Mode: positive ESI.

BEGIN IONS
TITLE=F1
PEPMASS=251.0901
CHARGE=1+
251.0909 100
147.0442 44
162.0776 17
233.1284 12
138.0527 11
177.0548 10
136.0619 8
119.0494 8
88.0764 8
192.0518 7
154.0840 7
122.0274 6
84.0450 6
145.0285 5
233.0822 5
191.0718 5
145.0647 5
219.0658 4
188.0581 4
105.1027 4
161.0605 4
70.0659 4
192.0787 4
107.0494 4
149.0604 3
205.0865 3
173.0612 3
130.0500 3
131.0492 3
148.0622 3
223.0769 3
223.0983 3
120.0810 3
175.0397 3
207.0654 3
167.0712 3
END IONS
Likely formula C13H14O5 ([M+H]+, ion C13H15O5+). This scan alone may not settle the call. (p = 0.87) The spectrum may be mixed. RT = 5.2 min Collision energy 40.
Assigned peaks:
107.0494 = C7H7O+
119.0494 = C8H7O+
131.0492 = C9H7O+
145.0285 = C9H5O2+
145.0647 = C10H9O+
147.0442 = C9H7O2+
149.0604 = C9H9O2+
161.0605 = C10H9O2+
167.0712 = C9H11O3+
173.0612 = C11H9O2+
175.0397 = C10H7O3+
177.0548 = C10H9O3+
191.0718 = C11H11O3+
205.0865 = C12H13O3+
207.0654 = C11H11O4+
219.0658 = C12H11O4+
233.0822 = C13H13O4+
251.0909 = precursor

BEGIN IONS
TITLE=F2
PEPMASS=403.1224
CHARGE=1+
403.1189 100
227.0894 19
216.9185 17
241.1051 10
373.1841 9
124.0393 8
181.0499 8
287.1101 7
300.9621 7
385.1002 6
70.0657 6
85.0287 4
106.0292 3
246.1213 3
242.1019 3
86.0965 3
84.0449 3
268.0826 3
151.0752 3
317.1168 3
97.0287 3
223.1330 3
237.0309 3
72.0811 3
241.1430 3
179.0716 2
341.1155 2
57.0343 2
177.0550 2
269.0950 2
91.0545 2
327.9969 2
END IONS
Small ions: 97.0287 C5H5O2+, 91.0545 C7H7+, 86.0965 C5H12N+, 85.0287 C4H5O2+, 84.0449 C4H6NO+, 72.0811 C4H10N+, 70.0657 C4H8N+, 57.0343 C3H5O+. No formula scored well. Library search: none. The spectrum may be mixed. RT = 5.2 min Collision energy 40.

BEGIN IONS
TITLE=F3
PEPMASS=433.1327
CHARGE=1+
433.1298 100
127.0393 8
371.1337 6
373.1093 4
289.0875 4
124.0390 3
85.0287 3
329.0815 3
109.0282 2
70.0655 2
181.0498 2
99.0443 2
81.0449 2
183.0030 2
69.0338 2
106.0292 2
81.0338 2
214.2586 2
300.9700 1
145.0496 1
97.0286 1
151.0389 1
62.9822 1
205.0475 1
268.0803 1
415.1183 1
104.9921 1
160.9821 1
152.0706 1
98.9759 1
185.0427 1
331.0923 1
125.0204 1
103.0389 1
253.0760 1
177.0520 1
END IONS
Precursor loses C12H20O10 to 109.0282. Small ions: 127.0393 C6H7O3+, 103.0389 C4H7O3+, 99.0443 C5H7O2+, 97.0286 C5H5O2+, 85.0287 C4H5O2+, 81.0449 C4H5N2+, 81.0338 C5H5O+, 70.0655 C4H8N+, 69.0338 C4H5O+. No formula scored well. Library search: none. RT = 5.2 min Collision energy 40.

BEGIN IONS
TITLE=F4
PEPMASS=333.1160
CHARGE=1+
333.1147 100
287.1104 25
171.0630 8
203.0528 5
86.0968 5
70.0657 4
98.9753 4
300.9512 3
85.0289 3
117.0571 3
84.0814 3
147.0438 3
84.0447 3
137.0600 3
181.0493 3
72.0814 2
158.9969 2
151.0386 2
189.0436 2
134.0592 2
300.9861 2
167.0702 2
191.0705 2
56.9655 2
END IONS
Precursor loses CH2O2 to 287.1104, C6H10O5 to 171.0630. Small ions: 86.0968 C5H12N+, 85.0289 C4H5O2+, 84.0814 C5H10N+, 84.0447 C4H6NO+, 72.0814 C4H10N+, 70.0657 C4H8N+. No formula scored well. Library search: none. RT = 5.2 min Collision energy 40.

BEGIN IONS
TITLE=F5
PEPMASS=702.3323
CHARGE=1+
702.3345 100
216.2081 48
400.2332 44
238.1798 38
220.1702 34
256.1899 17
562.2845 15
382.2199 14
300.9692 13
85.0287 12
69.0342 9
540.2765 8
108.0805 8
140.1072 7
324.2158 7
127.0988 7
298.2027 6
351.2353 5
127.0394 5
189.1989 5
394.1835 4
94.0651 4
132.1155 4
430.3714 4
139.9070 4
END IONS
Small ions: 127.0394 C6H7O3+, 108.0805 C7H10N+, 94.0651 C6H8N+, 85.0287 C4H5O2+, 69.0342 C4H5O+. No formula scored well. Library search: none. RT = 5.2 min Collision energy 40.

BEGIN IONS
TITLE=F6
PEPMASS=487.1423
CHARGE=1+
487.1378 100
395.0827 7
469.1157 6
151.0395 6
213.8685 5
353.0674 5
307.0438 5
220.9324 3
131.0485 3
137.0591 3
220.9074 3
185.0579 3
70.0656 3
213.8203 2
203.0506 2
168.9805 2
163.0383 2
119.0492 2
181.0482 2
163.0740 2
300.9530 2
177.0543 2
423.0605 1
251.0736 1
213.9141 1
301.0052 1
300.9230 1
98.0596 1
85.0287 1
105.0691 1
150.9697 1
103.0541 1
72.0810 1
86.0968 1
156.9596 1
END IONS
Precursor loses C12H20O10 to 163.0383. Small ions: 103.0541 C8H7+, 86.0968 C5H12N+, 85.0287 C4H5O2+, 72.0810 C4H10N+, 70.0656 C4H8N+. No formula scored well. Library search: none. RT = 5.2 min Collision energy 40.

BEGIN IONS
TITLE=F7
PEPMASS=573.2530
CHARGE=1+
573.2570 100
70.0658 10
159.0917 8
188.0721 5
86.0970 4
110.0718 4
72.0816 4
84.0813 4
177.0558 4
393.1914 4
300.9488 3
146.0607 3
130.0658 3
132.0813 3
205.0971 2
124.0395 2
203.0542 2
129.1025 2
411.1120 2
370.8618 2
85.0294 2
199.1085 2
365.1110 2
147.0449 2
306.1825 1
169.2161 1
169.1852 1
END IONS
Precursor loses C6H12O6 to 393.1914. Small ions: 159.0917 C10H11N2+, 132.0813 C9H10N+, 130.0658 C9H8N+, 129.1025 C6H13N2O+, 86.0970 C5H12N+, 85.0294 C4H5O2+, 84.0813 C5H10N+, 72.0816 C4H10N+, 70.0658 C4H8N+. Formula candidates: C21H42N4O12P+ (96% of fragment height). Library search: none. RT = 5.2 min Collision energy 40.

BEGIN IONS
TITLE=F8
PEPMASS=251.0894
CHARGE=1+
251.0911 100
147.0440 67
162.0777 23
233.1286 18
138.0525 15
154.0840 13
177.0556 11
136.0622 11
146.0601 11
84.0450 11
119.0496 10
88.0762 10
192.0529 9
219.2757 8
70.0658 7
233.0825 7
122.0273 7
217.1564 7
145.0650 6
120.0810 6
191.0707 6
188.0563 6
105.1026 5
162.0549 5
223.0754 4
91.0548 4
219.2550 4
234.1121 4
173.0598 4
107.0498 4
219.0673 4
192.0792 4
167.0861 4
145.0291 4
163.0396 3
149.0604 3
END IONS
Small ions: 136.0622 C5H6N5+, 120.0810 C8H10N+, 107.0498 C7H7O+, 105.1026 C4H13N2O+, 91.0548 C7H7+, 88.0762 C4H10NO+, 84.0450 C4H6NO+, 70.0658 C4H8N+. No formula scored well. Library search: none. The spectrum may be mixed. RT = 5.2 min Collision energy 40.

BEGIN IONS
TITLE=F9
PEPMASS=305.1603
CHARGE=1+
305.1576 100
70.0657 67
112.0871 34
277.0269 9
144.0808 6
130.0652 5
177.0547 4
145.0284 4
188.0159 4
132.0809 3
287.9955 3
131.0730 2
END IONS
Formula candidates: C15H21N4O3+ (72% of fragment height). If right, neutral C15H20N4O3, [M+H]+. If C15H21N4O3+: assigned ions: 177.0547 C10H9O3+, 145.0284 C9H5O2+, 144.0808 C10H10N+, 132.0809 C9H10N+, 130.0652 C9H8N+, 112.0871 C5H10N3+, 70.0657 C4H8N+. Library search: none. RT = 5.2 min Collision energy 40.

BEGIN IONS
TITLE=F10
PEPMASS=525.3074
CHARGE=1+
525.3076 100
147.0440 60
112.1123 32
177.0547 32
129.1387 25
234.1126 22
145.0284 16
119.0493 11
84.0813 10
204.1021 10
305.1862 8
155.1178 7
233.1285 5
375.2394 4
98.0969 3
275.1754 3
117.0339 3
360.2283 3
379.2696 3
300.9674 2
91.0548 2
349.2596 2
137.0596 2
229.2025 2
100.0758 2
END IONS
[M+H]+ of C29H40N4O5; a weak lead is COc1cc(C=CC(=O)N(CCCNCCCCNCCCN)C(=O)C=Cc2ccc(O)cc2)ccc1O or something close to it. (p = 0.52). RT = 5.2 min Collision energy 40.
Candidates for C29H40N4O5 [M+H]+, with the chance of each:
35% COc1cc(C=CC(=O)N(CCCNCCCCNCCCN)C(=O)C=Cc2ccc(O)cc2)ccc1O
65% not listed
Assigned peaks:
84.0813 = C5H10N+
98.0969 = C6H12N+
112.1123 = C7H14N+
117.0339 = C8H5O+
119.0493 = C8H7O+
129.1387 = C7H17N2+
145.0284 = C9H5O2+
147.0440 = C9H7O2+
155.1178 = C8H15N2O+
177.0547 = C10H9O3+
204.1021 = C12H14NO2+
233.1285 = C13H17N2O2+
234.1126 = C13H16NO3+
275.1754 = C16H23N2O2+
305.1862 = C17H25N2O3+
360.2283 = C20H30N3O3+
375.2394 = C20H31N4O3+
525.3076 = precursor

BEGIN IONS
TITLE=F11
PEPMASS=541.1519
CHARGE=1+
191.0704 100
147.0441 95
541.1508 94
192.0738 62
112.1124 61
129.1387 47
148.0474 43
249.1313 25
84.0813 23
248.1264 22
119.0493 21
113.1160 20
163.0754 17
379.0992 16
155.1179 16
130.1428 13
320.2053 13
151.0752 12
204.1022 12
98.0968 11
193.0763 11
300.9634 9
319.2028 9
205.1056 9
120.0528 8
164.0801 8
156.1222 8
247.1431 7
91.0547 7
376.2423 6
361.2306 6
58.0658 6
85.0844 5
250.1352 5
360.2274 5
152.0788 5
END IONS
Small ions: 129.1387 C7H17N2+, 112.1124 C7H14N+, 98.0968 C6H12N+, 91.0547 C7H7+, 84.0813 C5H10N+, 58.0658 C3H8N+. No formula scored well. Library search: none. The spectrum may be mixed. RT = 5.2 min Collision energy 40.

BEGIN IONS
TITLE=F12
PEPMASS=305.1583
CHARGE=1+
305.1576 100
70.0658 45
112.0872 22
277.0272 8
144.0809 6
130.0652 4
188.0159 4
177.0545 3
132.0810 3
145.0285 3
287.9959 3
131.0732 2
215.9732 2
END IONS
Small ions: 132.0810 C9H10N+, 112.0872 C5H10N3+, 70.0658 C4H8N+. No formula scored well. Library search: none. RT = 5.3 min Collision energy 40.

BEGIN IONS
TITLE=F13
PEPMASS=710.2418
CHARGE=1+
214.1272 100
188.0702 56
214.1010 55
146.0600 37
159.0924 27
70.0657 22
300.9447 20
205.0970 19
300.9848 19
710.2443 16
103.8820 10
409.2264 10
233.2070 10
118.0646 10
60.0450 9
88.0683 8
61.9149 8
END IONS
Small ions: 159.0924 C10H11N2+, 70.0657 C4H8N+, 60.0450 C2H6NO+. No formula scored well. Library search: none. The spectrum may be mixed. RT = 5.3 min Collision energy 40.

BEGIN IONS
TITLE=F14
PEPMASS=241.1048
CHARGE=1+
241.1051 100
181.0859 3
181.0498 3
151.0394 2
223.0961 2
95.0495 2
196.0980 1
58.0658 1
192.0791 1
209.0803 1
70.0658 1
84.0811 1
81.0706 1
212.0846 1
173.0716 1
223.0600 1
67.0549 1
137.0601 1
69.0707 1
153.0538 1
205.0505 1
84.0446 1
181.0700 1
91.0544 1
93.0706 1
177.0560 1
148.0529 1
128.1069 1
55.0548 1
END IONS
Precursor loses CH4O to 209.0803. Small ions: 91.0544 C7H7+, 84.0811 C5H10N+, 84.0446 C4H6NO+, 81.0706 C6H9+, 70.0658 C4H8N+, 69.0707 C5H9+, 67.0549 C5H7+, 58.0658 C3H8N+, 55.0548 C4H7+. No formula scored well. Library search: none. RT = 5.3 min Collision energy 40.

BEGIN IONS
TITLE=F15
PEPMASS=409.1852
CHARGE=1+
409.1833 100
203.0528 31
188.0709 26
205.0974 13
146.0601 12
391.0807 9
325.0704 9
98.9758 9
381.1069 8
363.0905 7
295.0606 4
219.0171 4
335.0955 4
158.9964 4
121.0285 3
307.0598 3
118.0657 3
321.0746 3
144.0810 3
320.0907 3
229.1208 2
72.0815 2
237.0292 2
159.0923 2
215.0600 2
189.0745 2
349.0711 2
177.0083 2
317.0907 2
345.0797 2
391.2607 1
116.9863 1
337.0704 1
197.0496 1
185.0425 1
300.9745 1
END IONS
Small ions: 159.0923 C10H11N2+, 144.0810 C10H10N+, 118.0657 C8H8N+, 72.0815 C4H10N+. No formula scored well. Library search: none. RT = 5.3 min Collision energy 40.

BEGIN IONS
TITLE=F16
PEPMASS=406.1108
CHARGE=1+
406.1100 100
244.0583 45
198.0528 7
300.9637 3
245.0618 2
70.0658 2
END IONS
Likely formula C17H21NO9 ([M+Na]+, ion C17H21NNaO9+). (p = 0.84). RT = 5.3 min Collision energy 40.
Assigned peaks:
198.0528 = C10H9NNaO2+
244.0583 = C11H11NNaO4+
406.1100 = precursor

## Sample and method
Sample origin: Triticum aestivum
MS platform: Thermo Q Exactive HF-X Orbitrap
Extract: 80% methanol
Strain: Zhengmai 7698
Method: positive polarity, C18
Material: grain
Sample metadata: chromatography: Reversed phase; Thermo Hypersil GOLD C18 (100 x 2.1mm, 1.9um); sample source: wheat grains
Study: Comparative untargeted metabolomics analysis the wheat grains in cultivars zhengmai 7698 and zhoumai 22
